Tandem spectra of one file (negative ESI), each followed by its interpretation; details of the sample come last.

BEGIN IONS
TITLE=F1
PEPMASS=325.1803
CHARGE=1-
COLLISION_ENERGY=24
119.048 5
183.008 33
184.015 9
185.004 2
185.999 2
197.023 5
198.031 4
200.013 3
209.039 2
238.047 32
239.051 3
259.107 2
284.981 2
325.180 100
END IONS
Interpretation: Ion formula probably C18H29O3S-. This spectrum alone may not be enough to confirm it. Observed at 1202 s.

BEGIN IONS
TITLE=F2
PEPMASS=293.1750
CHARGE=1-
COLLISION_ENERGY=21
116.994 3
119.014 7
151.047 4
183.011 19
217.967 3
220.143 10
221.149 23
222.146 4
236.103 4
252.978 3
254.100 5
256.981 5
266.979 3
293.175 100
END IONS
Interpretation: Ion formula probably C17H25O4-. Observed at 1231 s.

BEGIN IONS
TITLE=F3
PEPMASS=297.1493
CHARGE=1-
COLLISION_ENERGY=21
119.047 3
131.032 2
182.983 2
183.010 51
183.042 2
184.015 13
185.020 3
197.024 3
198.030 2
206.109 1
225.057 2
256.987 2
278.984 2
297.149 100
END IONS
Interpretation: Composition C16H25O3S-; not identified further. A better scan would help confirm this. Observed at 1315 s.

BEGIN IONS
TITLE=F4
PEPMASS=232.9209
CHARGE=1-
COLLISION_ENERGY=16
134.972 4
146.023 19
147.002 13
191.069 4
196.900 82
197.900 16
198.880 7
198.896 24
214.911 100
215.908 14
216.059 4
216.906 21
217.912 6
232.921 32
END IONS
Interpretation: Likely inorganic or metal-containing ion. Confidence 0.80. Observed at 1058 s.

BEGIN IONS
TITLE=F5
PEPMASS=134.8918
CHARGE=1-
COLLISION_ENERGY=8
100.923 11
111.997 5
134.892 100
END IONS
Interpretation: Likely inorganic or metal-containing ion. A better scan would help confirm this. Confidence 0.78. Observed at 1173 s.

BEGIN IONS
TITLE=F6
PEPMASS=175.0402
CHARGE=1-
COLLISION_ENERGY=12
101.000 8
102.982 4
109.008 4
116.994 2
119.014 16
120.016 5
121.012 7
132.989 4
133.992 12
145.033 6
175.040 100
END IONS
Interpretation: Reads as calcium adduct ion (CaC4H11N2O3-). A better scan would help confirm this. Confidence 0.80. Observed at 1112 s.

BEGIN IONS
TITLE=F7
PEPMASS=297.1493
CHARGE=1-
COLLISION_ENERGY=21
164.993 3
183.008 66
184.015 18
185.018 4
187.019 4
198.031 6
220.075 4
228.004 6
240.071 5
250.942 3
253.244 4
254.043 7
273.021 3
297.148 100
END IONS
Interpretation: Composition C19H21O3-; not identified further. A better scan would help confirm this. Observed at 1263 s.

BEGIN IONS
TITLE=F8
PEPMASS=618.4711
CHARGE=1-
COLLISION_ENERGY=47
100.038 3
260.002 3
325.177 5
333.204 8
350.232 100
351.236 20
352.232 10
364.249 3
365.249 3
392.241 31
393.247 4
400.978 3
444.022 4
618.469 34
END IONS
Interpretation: Composition C34H68NO6S-; not identified further. A better scan would help confirm this. Much of the strong signal is not assigned to this ion. Observed at 1326 s.

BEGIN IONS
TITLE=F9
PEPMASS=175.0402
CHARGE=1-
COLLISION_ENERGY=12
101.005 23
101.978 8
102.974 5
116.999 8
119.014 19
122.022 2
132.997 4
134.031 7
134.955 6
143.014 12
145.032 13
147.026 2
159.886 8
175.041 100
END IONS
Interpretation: Reads as calcium adduct ion (CaC4H11N2O3-). A better scan would help confirm this. Confidence 0.80. Observed at 1200 s.

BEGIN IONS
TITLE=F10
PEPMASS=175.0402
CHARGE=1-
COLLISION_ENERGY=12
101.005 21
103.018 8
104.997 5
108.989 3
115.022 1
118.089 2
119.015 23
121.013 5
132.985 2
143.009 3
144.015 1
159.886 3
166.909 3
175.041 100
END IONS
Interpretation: Reads as calcium adduct ion (CaC4H11N2O3-). A better scan would help confirm this. Confidence 0.80. Observed at 1160 s.

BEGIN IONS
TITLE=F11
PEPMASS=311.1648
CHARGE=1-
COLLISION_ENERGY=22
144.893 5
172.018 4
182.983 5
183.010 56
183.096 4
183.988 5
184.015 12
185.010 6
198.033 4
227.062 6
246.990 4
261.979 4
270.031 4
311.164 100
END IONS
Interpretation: Ion formula probably C20H23O3-. A better scan would help confirm this. Observed at 1190 s.

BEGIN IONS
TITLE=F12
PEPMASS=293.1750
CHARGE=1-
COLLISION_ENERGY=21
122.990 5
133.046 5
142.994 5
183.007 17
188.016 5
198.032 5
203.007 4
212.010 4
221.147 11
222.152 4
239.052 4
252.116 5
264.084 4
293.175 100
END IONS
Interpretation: Ion formula probably C17H25O4-. A better scan would help confirm this. Observed at 1285 s.

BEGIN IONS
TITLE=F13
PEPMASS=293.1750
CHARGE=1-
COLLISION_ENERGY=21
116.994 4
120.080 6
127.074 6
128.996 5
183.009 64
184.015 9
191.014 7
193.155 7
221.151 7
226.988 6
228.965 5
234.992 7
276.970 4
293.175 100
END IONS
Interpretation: Ion formula probably C17H25O4-. A better scan would help confirm this. Observed at 1340 s.

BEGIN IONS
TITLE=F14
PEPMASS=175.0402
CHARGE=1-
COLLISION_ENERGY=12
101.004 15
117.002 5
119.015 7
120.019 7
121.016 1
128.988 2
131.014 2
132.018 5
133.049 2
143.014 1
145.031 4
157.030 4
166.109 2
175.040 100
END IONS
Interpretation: Reads as calcium adduct ion (CaC4H11N2O3-). A better scan would help confirm this. Confidence 0.80. Observed at 1273 s.

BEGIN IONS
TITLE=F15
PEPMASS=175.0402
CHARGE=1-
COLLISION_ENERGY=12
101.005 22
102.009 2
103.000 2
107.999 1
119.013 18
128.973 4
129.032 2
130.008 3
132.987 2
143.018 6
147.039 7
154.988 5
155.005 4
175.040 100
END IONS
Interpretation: Reads as calcium adduct ion (CaC4H11N2O3-). A better scan would help confirm this. Confidence 0.80. Observed at 1252 s.

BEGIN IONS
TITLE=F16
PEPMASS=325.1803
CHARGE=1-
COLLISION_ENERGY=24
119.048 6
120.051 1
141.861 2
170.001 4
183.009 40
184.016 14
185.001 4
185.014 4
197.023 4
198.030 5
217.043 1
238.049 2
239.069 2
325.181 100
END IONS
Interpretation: Composition C18H29O3S-; not identified further. A better scan would help confirm this. Observed at 1308 s.

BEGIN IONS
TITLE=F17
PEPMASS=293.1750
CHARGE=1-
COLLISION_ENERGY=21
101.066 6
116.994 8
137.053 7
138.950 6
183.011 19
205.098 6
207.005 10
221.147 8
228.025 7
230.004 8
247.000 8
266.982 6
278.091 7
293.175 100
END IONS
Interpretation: Ion formula probably C17H25O4-. A better scan would help confirm this. Observed at 1373 s.

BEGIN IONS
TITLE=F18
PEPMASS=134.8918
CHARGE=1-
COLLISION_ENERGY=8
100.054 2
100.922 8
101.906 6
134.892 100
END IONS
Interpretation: Likely inorganic or metal-containing ion. A better scan would help confirm this. Confidence 0.76. Observed at 1072 s.

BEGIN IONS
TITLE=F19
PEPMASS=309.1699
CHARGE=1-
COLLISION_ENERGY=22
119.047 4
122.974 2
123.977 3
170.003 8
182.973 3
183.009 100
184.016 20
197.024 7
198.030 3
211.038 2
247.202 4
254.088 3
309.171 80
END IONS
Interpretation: Ion formula probably C14H29O5S-. Much of the strong signal is not assigned to this ion. Observed at 1294 s.

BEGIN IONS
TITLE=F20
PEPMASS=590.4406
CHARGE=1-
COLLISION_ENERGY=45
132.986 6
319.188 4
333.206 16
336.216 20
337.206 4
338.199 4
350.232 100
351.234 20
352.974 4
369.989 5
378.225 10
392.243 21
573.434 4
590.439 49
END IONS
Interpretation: Ranked ion formulas (unconfirmed): C35H60NO6- 0.27. Observed at 1325 s.

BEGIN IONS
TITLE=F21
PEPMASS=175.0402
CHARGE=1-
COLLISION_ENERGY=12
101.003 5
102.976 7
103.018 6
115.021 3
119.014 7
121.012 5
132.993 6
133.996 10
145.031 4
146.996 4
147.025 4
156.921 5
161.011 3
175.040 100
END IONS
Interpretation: Reads as calcium adduct ion (CaC4H11N2O3-). A better scan would help confirm this. Confidence 0.80. Observed at 1372 s.

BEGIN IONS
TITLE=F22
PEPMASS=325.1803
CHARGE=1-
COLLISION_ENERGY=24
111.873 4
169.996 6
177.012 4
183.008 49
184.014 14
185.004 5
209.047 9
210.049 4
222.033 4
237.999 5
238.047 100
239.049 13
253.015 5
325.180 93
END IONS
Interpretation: Ion formula probably C18H29O3S-. This spectrum alone may not be enough to confirm it. Much of the strong signal is not assigned to this ion. Observed at 1154 s.

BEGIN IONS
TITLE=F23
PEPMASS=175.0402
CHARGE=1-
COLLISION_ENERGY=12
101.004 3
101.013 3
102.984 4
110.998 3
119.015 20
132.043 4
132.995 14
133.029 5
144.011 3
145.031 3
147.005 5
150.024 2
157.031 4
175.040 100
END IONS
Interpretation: Reads as calcium adduct ion (CaC4H11N2O3-). A better scan would help confirm this. Confidence 0.80. Observed at 1315 s.

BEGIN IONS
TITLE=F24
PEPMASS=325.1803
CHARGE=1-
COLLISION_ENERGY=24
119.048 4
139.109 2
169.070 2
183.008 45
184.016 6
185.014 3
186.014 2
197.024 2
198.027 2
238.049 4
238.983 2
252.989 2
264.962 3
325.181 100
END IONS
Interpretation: Reads as iron adduct ion (FeC12H33N2O4-). Confidence 0.54. Observed at 1372 s.

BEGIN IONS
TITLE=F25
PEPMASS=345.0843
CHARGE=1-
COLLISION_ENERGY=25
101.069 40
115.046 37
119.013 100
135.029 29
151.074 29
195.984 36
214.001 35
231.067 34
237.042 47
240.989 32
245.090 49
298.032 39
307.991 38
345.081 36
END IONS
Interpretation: Ranked ion formulas (unconfirmed): C12H17N4O6S- 0.08. Observed at 1146 s.

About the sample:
Species: Homo sapiens
Acquired on: Agilent 6550 QTOF
Study design: Case-control metabolomics of follicular fluid from women undergoing IVF, comparing women with unexplained infertility to controls whose male partners had abnormal semen parameters. Samples were analysed by HILIC and reversed-phase LC-MS/MS in positive and negative modes.
Sample: method: HILIC negative mode; material: follicular fluid; clinical group: unexplained infertility; fertility status: UI; sample source: Follicular fluid
Study: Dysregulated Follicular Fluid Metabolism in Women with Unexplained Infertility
